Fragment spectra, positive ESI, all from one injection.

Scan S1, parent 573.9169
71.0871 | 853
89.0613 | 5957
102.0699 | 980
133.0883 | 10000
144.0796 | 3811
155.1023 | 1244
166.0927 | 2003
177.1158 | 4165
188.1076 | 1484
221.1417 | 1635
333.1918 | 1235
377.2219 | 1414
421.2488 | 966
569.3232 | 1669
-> Small ions: 89.0613 C4H9O2+, 71.0871 C5H11+. No formula scored well. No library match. Elutes at 9.2 min.

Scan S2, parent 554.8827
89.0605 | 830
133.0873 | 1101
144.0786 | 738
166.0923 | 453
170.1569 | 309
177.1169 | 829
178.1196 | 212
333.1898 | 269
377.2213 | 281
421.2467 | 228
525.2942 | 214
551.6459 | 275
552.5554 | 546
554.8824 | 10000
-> Small ions: 89.0605 C4H9O2+. No formula scored well. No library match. Elutes at 9.2 min.

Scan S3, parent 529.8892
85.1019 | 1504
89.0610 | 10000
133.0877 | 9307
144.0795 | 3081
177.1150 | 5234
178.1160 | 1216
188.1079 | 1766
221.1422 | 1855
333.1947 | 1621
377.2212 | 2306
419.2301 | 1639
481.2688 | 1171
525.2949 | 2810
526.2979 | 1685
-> Small ions: 89.0610 C4H9O2+, 85.1019 C6H13+. No formula scored well. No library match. Elutes at 9.3 min.

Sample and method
Source given for the study: food metagenome
MS platform: maXis
Preparation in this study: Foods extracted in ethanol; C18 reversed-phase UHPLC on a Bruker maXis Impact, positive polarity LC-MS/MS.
Run details: material: food; method: C18 RP-UHPLC, positive mode, maXis Impact; extract: ethanol; dose: 1x dilution
Study: FOOD Project - Plate 1
MassIVE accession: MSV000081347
